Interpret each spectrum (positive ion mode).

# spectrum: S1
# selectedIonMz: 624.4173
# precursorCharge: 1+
moz=57.071, int=28, assignment=C4H9+
moz=60.045, int=9
moz=67.055, int=7, assignment=C5H7+
moz=69.071, int=10, assignment=C5H9+
moz=74.097, int=100
moz=81.070, int=18, assignment=C6H9+
moz=83.086, int=10, assignment=C6H11+
moz=95.086, int=16, assignment=C7H11+
moz=97.102, int=7, assignment=C7H13+
moz=109.101, int=11, assignment=C8H13+
moz=121.101, int=8
moz=191.179, int=12, assignment=C14H23+
moz=327.076, int=8
moz=383.140, int=9, assignment=C22H24O4P+
moz=439.202, int=15
moz=495.265, int=19
moz=496.270, int=7
moz=551.326, int=8
$$$$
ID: Ion formula probably C38H59NO4P+. Another ion of the same compound would help confirm this. (p = 0.66). It comes off at 11.8 min.

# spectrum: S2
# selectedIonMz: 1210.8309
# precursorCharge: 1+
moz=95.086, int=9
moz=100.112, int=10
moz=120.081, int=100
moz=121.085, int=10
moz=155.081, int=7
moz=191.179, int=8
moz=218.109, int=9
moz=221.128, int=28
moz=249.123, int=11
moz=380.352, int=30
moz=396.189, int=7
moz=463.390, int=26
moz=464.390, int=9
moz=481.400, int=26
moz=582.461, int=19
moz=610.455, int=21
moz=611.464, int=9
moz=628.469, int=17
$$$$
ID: By mass alone: 155.081 C7H11N2O2+, 120.081 C8H10N+, 100.112 C6H14N+, 95.086 C7H11+. No formula scored well. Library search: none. It comes off at 11.8 min.

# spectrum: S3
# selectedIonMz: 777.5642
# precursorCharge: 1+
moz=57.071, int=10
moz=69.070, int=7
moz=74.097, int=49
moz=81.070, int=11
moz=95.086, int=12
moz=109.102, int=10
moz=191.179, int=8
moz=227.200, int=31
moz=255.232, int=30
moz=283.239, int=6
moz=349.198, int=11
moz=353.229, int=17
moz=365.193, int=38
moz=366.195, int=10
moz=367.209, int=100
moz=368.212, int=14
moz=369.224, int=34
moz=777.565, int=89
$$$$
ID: By mass alone: 109.102 C8H13+, 95.086 C7H11+, 81.070 C6H9+. No formula scored well. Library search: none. It comes off at 11.8 min.

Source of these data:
Source given for the study: environmental samples
MS platform: Q Exactive HF
Preparation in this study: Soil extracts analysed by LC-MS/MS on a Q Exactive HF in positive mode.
Material: forest soil
Method: positive mode LC-MS/MS, Q Exactive HF
Setting: forest
Project: Tuebingen Forest Soil Meta-Metabolome
